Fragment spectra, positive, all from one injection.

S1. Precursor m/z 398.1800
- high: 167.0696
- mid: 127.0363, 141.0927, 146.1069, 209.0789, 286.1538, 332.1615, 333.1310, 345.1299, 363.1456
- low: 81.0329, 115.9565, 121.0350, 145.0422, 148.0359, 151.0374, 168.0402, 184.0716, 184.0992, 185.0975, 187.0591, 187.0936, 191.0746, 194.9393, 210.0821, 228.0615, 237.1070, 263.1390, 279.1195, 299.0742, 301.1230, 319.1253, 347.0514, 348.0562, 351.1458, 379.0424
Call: Tentative composition C19H28NO8+. Estimated probability 0.59. Observed at 106 s.
Annotated peaks: 333.1310 C18H21O6+ (CH7NO2 lost); 299.0742 C13H15O8+ (C6H13N lost); 286.1538 C18H22O3+•; 187.0591 C8H11O5+; 167.0696 C9H11O3+; 151.0374 C8H7O3+; 81.0329 C5H5O+

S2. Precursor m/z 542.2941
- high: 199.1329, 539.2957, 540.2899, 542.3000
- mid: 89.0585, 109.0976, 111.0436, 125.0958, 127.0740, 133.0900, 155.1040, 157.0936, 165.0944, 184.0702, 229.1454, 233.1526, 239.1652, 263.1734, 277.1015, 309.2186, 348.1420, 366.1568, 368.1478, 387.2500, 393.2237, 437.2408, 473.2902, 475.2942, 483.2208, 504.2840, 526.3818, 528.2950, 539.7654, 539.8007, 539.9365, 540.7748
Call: Fragments with one fitting formula: 125.0958 C8H13O+, 111.0436 C6H7O2+. Observed at 246 s.

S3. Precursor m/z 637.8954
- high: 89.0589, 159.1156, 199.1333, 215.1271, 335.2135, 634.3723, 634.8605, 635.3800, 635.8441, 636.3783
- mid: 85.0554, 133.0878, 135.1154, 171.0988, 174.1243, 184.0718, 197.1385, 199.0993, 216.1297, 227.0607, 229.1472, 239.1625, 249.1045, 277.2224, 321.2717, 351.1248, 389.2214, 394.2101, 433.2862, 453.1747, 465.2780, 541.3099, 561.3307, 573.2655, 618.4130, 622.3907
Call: Fragments with one fitting formula: 159.1156 C12H15+, 89.0589 C4H9O2+. Observed at 296 s.

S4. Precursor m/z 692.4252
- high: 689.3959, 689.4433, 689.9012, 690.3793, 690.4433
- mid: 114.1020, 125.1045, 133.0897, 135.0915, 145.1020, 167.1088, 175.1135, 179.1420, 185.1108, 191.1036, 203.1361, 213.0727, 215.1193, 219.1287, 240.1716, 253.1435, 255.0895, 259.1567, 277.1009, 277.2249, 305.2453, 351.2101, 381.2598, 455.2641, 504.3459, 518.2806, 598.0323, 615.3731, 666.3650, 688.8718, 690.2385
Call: Fragments with one fitting formula: 135.0915 C8H11N2+, 114.1020 C5H12N3+. Observed at 335 s.

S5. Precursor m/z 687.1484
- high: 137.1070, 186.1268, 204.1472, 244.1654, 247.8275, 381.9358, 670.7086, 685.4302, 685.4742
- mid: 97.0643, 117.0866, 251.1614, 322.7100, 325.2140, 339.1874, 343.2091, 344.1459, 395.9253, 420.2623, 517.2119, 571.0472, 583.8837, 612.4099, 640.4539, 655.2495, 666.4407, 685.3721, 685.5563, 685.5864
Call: Fragments with one fitting formula: 137.1070 C8H13N2+, 97.0643 C6H9O+. Observed at 592 s.
